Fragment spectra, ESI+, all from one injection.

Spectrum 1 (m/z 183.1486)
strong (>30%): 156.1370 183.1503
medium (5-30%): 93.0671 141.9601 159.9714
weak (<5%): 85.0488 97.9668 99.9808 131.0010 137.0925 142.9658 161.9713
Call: C10H19N2O+; most likely C10H18N2O as [M+H]+. No structure assigned. RT = 178 s.
Annotated peaks: 156.1370 C9H18NO+ (HCN lost); 183.1503 C10H19N2O+ (precursor)

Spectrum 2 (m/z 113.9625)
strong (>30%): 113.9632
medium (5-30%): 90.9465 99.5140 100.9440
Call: Reads as iron adduct ion (FeC2H4NO+). This scan alone may not settle the call. RT = 196 s

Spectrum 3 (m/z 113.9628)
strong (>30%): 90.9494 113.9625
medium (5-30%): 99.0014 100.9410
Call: Reads as inorganic or metal-containing ion. RT = 211 s

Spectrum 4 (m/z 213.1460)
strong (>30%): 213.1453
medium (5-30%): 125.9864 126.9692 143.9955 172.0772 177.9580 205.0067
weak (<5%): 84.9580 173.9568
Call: The ion is C10H22NaO3+. Another ion of the same compound would help confirm this. RT = 231 s

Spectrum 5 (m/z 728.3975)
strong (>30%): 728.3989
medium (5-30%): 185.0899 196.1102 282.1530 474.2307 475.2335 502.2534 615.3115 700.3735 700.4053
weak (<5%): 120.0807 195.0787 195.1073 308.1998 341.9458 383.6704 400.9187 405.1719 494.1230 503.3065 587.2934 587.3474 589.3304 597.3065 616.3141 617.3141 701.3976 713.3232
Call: Best ion formula, uncertain: C36H54N7O9+. This scan alone may not settle the call. RT = 234 s.
Possible structures for C36H53N7O9 [M+H]+ (probability): 10% CC(C)CC1NC(=O)C(Cc2ccc(O)cc2)NC(=O)CNC(=O)C(CO)NC(=O)C2CCCN2C(=O)C2CCCN2C(=O)C(CC(C)C)NC1=O; 90% something else
Annotated peaks: 120.0807 C8H10N+; 195.1073 C5H15N4O4+; 196.1102 C14H14N+; 308.1998 C21H26NO+; 587.2934 C31H43N2O9+; 617.3141 C31H45N4O9+; 700.4053 C35H54N7O8+ (CO lost); 728.3989 C36H54N7O9+ (precursor)

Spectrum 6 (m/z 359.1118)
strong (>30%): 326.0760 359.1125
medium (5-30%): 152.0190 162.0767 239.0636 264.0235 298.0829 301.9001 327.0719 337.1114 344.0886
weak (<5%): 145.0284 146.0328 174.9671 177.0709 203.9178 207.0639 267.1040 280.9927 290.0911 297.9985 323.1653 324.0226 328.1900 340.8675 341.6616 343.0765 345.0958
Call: C19H19O7+; most likely C19H18O7 as [M+H]+. No structure assigned. Likely class: Flavonoids. RT = 240 s.
Annotated peaks: 145.0284 C9H5O2+; 207.0639 C11H11O4+; 345.0958 C18H17O7+ (CH2 lost); 359.1125 C19H19O7+ (precursor)

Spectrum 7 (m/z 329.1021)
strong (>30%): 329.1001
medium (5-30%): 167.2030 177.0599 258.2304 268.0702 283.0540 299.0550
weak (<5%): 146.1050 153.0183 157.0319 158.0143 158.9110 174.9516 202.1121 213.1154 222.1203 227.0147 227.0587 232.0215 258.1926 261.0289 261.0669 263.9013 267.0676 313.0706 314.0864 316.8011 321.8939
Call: C18H17O6+; most likely C18H16O6 as [M+H]+. No structure assigned. RT = 245 s

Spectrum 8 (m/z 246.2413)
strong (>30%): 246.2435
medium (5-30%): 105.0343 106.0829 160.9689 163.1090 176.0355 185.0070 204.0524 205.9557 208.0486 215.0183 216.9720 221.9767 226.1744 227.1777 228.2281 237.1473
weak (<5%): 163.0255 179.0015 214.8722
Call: Best ion formula, uncertain: C14H32NO2+. This scan alone may not settle the call. RT = 254 s

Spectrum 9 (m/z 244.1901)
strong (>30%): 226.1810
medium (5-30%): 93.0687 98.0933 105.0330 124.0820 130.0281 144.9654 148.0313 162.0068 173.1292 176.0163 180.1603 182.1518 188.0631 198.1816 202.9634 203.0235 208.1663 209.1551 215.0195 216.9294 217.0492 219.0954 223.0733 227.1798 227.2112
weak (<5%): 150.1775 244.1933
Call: C13H26NO3+; most likely C13H25NO3 as [M+H]+. No structure assigned. RT = 257 s.
Annotated peaks: 93.0687 C7H9+; 105.0330 C7H5O+; 182.1518 C11H20NO+ (C2H6O2 lost); 226.1810 C13H24NO2+ (H2O lost)

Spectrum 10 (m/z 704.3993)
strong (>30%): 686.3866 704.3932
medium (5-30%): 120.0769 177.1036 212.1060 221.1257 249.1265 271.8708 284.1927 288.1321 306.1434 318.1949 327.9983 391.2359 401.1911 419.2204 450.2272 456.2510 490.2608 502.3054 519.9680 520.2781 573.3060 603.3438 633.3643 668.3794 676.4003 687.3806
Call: C34H54N7O9+; most likely C34H53N7O9 as [M+H]+. No structure assigned. This scan alone may not settle the call. RT = 268 s.
Annotated peaks: 120.0769 C3H10N3O2+; 212.1060 C14H14NO+; 249.1265 C18H17O+; 284.1927 C9H26N5O5+; 318.1949 C21H24N3+; 456.2510 C25H34N3O5+; 502.3054 C31H40N3O3+; 520.2781 C25H38N5O7+; 603.3438 C30H47N6O7+; 633.3643 C31H49N6O8+ (C3H5NO lost); 668.3794 C34H50N7O7+ (2 H2O lost); 676.4003 C33H54N7O8+ (CO lost); 686.3866 C34H52N7O8+ (H2O lost); 704.3932 C34H54N7O9+ (precursor)

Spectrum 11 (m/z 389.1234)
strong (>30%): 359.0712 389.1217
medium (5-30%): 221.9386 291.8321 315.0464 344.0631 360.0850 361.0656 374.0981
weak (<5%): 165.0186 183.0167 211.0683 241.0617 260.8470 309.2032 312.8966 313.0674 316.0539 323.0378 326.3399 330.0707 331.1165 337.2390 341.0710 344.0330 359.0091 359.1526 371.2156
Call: C20H21O8+; most likely C20H20O8 as [M+H]+. No structure assigned. RT = 274 s

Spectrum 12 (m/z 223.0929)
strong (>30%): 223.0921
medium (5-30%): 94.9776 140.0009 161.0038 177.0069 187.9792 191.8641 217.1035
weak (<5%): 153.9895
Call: Best ion formula, uncertain: C10H16NaO4+. Another ion of the same compound would help confirm this. RT = 278 s

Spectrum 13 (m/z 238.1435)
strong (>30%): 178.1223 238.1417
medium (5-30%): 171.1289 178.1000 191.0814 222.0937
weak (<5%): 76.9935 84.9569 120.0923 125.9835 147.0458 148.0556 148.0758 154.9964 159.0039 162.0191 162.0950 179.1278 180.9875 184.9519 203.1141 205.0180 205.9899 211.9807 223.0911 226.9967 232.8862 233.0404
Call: Best ion formula, uncertain: C13H20NO3+. RT = 281 s.
Annotated peaks: 148.0758 C9H10NO+ (C4H10O2 lost); 178.1223 C11H16NO+ (C2H4O2 lost); 238.1417 C13H20NO3+ (precursor)

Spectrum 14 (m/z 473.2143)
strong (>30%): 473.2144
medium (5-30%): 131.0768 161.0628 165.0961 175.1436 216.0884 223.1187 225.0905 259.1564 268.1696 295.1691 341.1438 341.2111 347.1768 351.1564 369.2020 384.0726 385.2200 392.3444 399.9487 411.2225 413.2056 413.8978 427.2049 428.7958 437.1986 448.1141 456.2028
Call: Best ion formula, uncertain: C26H33O8+. This scan alone may not settle the call. Some main peaks are unassigned, so the spectrum may be mixed. RT = 283 s

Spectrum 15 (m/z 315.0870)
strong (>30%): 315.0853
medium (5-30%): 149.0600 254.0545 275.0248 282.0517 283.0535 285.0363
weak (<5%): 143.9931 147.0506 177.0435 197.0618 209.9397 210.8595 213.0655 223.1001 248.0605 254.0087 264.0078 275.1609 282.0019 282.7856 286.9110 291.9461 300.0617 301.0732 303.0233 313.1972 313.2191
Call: C17H15O6+; most likely C17H14O6 as [M+H]+. No structure assigned. RT = 285 s

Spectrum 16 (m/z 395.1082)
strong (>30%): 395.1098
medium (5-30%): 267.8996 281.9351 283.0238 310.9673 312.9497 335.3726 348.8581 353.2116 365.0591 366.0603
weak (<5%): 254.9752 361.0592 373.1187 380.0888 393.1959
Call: The ion is C20H20NaO7+. This scan alone may not settle the call. RT = 291 s

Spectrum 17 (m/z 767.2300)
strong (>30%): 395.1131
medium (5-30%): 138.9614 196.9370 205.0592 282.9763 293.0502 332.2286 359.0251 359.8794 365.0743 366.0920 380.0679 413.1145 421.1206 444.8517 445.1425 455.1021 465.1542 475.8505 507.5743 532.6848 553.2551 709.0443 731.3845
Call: The ion is C40H40NaO14+. This scan alone may not settle the call. RT = 293 s.
Annotated peaks: 293.0502 C10H13O10+; 359.0251 C13H11O12+; 365.0743 C22H14NaO4+

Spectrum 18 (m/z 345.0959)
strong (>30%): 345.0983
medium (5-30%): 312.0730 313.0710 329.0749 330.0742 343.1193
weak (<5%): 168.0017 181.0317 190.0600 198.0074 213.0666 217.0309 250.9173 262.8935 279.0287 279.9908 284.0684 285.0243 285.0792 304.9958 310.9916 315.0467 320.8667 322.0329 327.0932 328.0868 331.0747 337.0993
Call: C18H17O7+; most likely C18H16O7 as [M+H]+. No structure assigned. RT = 296 s

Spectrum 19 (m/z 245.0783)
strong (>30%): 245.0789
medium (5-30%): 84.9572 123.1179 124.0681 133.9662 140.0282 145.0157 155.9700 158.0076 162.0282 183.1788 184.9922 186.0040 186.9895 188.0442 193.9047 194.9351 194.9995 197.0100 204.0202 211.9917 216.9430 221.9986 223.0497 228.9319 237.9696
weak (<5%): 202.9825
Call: Best ion formula, uncertain: C12H14NaO4+. This scan alone may not settle the call. RT = 308 s

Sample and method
Organism: Citrus sinensis
Instrument: maXis 4G
Extract: ethanol
Material: leaf
Strain: Valencia orange
Dataset: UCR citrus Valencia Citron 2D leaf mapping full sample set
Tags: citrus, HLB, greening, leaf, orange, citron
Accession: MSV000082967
